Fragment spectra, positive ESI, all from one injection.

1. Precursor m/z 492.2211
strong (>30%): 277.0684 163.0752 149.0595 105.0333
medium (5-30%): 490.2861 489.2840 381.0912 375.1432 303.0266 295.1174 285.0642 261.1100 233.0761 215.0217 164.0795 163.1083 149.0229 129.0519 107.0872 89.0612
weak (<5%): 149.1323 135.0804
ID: Ion C25H34NO9+, likely [M+NH4]+ of C25H30O9; structure open. Likely class: Benzene and substituted derivatives. This ion alone may not settle the call. Confidence 0.83. RT 344 s.
Assigned peaks: m/z 375.1432 C20H23O7+ | m/z 295.1174 C15H19O6+ | m/z 277.0684 C14H13O6+ | m/z 261.1100 C15H17O4+ | m/z 163.0752 C10H11O2+ | m/z 149.1323 C11H17+ | m/z 149.0595 C9H9O2+ | m/z 149.0229 C8H5O3+ | m/z 135.0804 C9H11O+ | m/z 107.0872 C8H11+ | m/z 105.0333 C7H5O+ | m/z 89.0612 C4H9O2+

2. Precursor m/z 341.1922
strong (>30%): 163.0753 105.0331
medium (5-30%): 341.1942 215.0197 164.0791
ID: Tentative formulas, best first: C13H29N2O8+ (87% of fragment height). RT 346 s.

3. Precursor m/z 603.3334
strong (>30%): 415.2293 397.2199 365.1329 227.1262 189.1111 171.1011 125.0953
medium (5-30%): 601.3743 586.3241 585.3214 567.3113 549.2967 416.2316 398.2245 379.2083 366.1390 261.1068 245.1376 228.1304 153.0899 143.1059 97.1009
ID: Tentative composition C30H51O12+. RT 351 s.
Assigned peaks: m/z 585.3214 C30H49O11+ loss of H2O | m/z 567.3113 C30H47O10+ loss of 2 H2O | m/z 549.2967 C26H45O12+ loss of C4H6 | m/z 415.2293 C21H35O8+ | m/z 397.2199 C21H33O7+ | m/z 379.2083 C21H31O6+ | m/z 245.1376 C12H21O5+ | m/z 227.1262 C12H19O4+ | m/z 189.1111 C9H17O4+ | m/z 171.1011 C9H15O3+ | m/z 153.0899 C9H13O2+ | m/z 143.1059 C8H15O2+ | m/z 125.0953 C8H13O+ | m/z 97.1009 C7H13+

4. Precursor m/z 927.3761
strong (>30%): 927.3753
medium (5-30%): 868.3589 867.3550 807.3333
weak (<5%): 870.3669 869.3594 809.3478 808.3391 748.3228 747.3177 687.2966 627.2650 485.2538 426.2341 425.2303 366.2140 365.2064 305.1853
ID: Mass differences fit C2H4O2 to 867.3550, C6H12O6 to 747.3177. RT 351 s.

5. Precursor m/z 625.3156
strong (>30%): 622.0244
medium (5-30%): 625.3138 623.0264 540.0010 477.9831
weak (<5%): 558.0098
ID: Tentative composition C30H50NaO12+. A better scan would help confirm this. Some main peaks are unassigned, so the spectrum may be mixed. RT 351 s.

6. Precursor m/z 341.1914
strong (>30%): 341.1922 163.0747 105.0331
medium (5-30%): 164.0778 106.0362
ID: Tentative formulas, best first: C13H29N2O8+ (95% of fragment height). RT 353 s.

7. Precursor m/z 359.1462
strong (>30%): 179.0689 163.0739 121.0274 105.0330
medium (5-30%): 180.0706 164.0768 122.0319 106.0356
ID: Ion C20H23O6+, likely [M+H]+ of C20H22O6; structure open. A better scan would help confirm this. Confidence 0.86. RT 353 s.
Assigned peaks: m/z 179.0689 C10H11O3+ | m/z 163.0739 C10H11O2+ | m/z 121.0274 C7H5O2+ | m/z 105.0330 C7H5O+

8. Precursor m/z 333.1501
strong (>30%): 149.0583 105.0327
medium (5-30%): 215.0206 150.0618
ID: Tentatively Diethylene glycol dibenzoate, O=C(OCCOCCOC(=O)c1ccccc1)c1ccccc1 (C18H18O5, [M+NH4]+). What was isolated is the M+1 isotope of that ion. Confidence 0.52. RT 360 s.

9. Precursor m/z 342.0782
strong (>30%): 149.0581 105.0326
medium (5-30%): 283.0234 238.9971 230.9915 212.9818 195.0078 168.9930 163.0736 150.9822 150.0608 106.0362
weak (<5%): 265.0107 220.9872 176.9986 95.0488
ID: No annotation. RT 361 s.

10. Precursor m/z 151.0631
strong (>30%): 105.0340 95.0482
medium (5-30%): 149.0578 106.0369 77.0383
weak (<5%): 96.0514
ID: Ion C6H7N4O+, likely [M+H]+ of C6H6N4O; structure open. A better scan would help confirm this. Confidence 0.84. RT 362 s.

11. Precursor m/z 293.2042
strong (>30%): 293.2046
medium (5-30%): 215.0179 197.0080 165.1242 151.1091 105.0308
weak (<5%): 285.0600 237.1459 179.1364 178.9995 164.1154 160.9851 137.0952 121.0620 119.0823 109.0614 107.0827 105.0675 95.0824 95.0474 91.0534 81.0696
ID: No confident match or formula. RT 375 s.

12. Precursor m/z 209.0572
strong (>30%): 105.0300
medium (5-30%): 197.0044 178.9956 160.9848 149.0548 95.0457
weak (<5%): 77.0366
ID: The ion at 105.0300 would be the monomer if this is a proton-bound dimer. Tentative formulas, best first: C9H9N2O4+ (71% of fragment height). RT 397 s.

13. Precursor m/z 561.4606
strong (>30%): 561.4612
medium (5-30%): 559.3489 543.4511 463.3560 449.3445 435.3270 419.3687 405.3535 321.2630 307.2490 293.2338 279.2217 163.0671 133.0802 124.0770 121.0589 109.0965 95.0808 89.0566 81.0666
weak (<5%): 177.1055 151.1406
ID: Mass differences fit H2O to 543.4511. RT 410 s.

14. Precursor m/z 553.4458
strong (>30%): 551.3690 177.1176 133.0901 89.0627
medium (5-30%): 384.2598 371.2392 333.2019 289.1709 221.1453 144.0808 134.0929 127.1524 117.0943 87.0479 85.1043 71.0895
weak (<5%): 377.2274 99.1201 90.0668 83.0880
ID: Tentative composition C28H61N2O8+. This ion alone may not settle the call. Some main peaks are unassigned, so the spectrum may be mixed. RT 438 s.

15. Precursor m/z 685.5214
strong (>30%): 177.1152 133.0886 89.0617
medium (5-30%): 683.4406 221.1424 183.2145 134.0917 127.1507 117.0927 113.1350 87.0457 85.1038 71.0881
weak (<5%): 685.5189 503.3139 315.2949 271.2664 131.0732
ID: By mass alone: 89.0617 C4H9O2+, 87.0457 C4H7O2+. RT 439 s.

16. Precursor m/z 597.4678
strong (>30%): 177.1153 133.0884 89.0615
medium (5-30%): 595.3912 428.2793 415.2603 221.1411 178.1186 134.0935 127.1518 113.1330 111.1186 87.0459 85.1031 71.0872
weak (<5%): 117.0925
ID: By mass alone: 113.1330 C8H17+, 111.1186 C8H15+, 89.0615 C4H9O2+, 87.0459 C4H7O2+, 85.1031 C6H13+, 71.0872 C5H11+. RT 439 s.

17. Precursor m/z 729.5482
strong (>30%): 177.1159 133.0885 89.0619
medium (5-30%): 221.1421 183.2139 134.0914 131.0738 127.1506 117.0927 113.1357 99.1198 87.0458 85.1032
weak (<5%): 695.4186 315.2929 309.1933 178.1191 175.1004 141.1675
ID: By mass alone: 87.0458 C4H7O2+, 85.1032 C6H13+. RT 440 s.

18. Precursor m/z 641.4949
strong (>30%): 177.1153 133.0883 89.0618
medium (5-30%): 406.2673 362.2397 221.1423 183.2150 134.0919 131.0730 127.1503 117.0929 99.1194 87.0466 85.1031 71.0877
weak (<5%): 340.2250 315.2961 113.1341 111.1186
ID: By mass alone: 117.0929 C6H13O2+, 85.1031 C6H13+. RT 442 s.

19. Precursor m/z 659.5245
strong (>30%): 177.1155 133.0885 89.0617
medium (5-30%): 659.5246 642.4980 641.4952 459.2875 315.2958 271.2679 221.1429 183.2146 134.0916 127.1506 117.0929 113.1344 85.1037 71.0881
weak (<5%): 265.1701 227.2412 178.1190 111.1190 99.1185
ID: By mass alone: 117.0929 C6H13O2+, 113.1344 C8H17+, 89.0617 C4H9O2+. RT 442 s.

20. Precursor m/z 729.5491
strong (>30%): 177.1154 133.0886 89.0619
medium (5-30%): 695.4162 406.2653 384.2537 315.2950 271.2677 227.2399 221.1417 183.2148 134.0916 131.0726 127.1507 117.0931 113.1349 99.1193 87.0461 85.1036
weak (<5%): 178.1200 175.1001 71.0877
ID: By mass alone: 117.0931 C6H13O2+, 87.0461 C4H7O2+. RT 445 s.

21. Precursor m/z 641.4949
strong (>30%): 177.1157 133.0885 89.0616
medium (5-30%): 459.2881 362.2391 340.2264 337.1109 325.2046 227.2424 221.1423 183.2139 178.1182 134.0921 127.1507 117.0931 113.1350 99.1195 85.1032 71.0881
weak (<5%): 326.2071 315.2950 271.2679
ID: By mass alone: 117.0931 C6H13O2+, 89.0616 C4H9O2+, 85.1032 C6H13+. RT 447 s.

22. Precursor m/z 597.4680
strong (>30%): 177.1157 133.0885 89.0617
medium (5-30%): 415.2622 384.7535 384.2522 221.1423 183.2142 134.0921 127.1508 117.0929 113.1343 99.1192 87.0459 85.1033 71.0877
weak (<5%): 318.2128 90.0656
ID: By mass alone: 117.0929 C6H13O2+, 113.1343 C8H17+, 89.0617 C4H9O2+, 87.0459 C4H7O2+. RT 449 s.

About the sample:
Organism: Homo sapiens
Mass spectrometer: maXis
Preparation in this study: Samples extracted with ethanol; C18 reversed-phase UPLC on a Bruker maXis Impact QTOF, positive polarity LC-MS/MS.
Method: C18 RP-UPLC maXis Impact positive mode
Clinical group: healthy late preterm infant
Material: oral cavity swab
Repository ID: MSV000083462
